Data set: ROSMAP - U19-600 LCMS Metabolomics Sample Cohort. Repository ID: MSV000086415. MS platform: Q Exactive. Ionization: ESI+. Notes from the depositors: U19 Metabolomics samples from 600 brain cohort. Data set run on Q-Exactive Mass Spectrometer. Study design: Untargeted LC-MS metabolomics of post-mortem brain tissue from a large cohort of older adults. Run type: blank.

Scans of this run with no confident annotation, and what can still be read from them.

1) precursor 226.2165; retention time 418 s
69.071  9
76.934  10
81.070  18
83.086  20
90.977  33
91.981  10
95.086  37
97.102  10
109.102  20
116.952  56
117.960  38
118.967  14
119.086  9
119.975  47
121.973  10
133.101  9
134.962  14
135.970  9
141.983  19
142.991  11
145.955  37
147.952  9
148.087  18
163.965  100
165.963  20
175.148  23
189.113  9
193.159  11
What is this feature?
Likely inorganic or metal-containing ion. A better scan would help confirm this.

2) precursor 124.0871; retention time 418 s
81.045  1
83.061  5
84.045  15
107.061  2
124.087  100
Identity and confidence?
Composition C6H10N3+; not identified further.

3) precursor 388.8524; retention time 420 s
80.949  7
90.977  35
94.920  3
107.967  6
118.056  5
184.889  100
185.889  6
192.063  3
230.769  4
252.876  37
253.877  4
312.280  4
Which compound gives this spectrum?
Likely inorganic or metal-containing ion.

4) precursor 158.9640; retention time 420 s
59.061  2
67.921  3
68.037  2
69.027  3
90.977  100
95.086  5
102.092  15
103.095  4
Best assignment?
Likely inorganic or metal-containing ion.

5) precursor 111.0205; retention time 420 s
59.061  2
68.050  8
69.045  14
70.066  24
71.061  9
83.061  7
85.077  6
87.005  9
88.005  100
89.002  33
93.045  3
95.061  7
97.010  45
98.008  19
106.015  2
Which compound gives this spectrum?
No confident match or formula.

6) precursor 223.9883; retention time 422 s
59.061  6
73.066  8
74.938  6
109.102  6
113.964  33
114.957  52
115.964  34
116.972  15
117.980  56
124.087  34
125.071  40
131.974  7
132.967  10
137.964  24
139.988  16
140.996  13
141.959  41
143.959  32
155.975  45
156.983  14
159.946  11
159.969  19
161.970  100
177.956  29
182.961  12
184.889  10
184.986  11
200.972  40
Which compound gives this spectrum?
Likely inorganic or metal-containing ion.

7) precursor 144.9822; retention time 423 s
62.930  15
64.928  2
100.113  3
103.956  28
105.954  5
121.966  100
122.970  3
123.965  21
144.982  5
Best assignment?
Likely inorganic or metal-containing ion.

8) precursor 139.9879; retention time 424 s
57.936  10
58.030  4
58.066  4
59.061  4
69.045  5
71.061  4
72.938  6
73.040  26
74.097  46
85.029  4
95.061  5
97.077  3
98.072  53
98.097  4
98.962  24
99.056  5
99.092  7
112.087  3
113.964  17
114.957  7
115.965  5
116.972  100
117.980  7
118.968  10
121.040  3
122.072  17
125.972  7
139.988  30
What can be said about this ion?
Likely inorganic or metal-containing ion. A better scan would help confirm this.

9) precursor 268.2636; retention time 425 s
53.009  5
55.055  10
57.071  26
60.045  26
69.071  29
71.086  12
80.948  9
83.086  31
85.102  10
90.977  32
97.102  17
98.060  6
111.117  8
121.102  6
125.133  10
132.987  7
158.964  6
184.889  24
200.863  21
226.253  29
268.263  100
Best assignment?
Ion formula probably C17H34NO+.
Structure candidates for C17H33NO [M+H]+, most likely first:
  21% N-[(E)-pentadec-2-enyl]acetamide, CCCCCCCCCCCCC=CCNC(C)=O
  79% other
Fragment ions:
  55.055: C4H7+
  57.071: C4H9+
  60.045: C2H6NO+
  69.071: C5H9+ (C12H25NO lost)
  71.086: C5H11+ (C12H23NO lost)
  83.086: C6H11+ (C11H23NO lost)
  85.102: C6H13+ (C11H21NO lost)
  97.102: C7H13+ (C10H21NO lost)
  98.060: C5H8NO+ (C12H26 lost)
  111.117: C8H15+ (C9H19NO lost)
  121.102: C9H13+ (C8H21NO lost)
  125.133: C9H17+ (C8H17NO lost)
  268.263: precursor

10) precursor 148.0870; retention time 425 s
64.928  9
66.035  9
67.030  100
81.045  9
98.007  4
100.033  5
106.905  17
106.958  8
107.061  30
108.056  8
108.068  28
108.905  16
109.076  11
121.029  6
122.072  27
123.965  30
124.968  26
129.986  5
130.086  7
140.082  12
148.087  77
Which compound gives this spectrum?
Ion formula probably C8H10N3+.
Fragment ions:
  66.035: C4H4N+ (C4H6N2 lost)
  67.030: C3H3N2+ (C5H7N lost)
  81.045: C4H5N2+ (C4H5N lost)
  107.061: C6H7N2+ (C2H3N lost)
  108.056: C5H6N3+ (C3H4 lost)
  108.068: C6H8N2+•
  109.076: C6H9N2+ (C2HN lost)
  122.072: C6H8N3+ (C2H2 lost)
  148.087: precursor

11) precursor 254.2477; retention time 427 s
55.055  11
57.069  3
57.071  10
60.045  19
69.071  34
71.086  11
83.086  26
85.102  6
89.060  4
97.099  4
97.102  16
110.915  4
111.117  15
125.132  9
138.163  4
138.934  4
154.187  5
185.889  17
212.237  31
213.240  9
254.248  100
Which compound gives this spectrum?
C16H32NO+; most likely C16H31NO as [M+H]+. No structure assigned.
Fragment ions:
  55.055: C4H7+ (C12H25NO lost)
  57.069: C4H9+ (C12H23NO lost)
  57.071: C4H9+ (C12H23NO lost)
  60.045: C2H6NO+ (C14H26 lost)
  69.071: C5H9+ (C11H23NO lost)
  71.086: C5H11+ (C11H21NO lost)
  83.086: C6H11+ (C10H21NO lost)
  85.102: C6H13+ (C10H19NO lost)
  97.102: C7H13+ (C9H19NO lost)
  111.117: C8H15+ (C8H17NO lost)
  125.132: C9H17+ (C7H15NO lost)
  212.237: C14H30N+ (C2H2O lost)
  254.248: precursor

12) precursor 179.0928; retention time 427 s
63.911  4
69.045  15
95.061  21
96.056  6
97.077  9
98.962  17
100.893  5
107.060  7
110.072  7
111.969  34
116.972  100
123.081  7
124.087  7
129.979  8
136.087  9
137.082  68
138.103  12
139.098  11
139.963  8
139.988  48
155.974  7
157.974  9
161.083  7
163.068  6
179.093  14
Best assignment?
Composition C8H11N4O+; not identified further. A better scan would help confirm this. Much of the strong signal is not assigned to this ion.

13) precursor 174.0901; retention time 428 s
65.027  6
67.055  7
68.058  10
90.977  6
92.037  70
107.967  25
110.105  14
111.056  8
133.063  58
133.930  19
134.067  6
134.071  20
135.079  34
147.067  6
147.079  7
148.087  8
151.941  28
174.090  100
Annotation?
Low-mass fragments fit 134.071 C7H8N3+, 67.055 C5H7+.

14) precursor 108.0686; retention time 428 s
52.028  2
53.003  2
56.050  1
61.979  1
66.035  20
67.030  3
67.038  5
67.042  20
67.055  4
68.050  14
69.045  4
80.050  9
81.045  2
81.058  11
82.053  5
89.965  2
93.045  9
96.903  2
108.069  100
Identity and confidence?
Losses from the precursor: HCN to 81.058. Low-mass fragments fit 93.045 C5H5N2+, 81.045 C4H5N2+, 80.050 C5H6N+, 69.045 C3H5N2+, 68.050 C4H6N+, 67.055 C5H7+, 67.030 C3H3N2+, 66.035 C4H4N+.

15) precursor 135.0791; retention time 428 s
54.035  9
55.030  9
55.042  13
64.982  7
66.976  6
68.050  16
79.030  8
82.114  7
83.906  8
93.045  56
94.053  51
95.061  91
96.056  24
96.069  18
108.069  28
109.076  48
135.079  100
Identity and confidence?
Losses from the precursor: HCN to 108.069. Low-mass fragments fit 95.061 C5H7N2+, 93.045 C5H5N2+, 79.030 C4H3N2+, 68.050 C4H6N+.

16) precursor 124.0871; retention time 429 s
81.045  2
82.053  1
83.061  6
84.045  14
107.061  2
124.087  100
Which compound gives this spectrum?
Composition C6H10N3+; not identified further.

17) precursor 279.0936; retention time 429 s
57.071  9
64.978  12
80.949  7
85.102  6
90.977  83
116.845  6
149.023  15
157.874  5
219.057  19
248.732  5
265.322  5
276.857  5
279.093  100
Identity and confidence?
Composition C18H16OP+; not identified further. A better scan would help confirm this. Much of the strong signal is not assigned to this ion.

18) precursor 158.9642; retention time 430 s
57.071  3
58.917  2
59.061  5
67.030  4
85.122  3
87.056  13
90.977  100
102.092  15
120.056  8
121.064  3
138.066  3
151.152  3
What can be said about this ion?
Likely inorganic or metal-containing ion.

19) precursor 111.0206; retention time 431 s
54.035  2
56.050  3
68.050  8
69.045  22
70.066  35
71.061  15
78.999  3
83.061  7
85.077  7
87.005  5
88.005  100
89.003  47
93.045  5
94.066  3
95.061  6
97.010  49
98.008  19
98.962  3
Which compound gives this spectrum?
Not annotated.
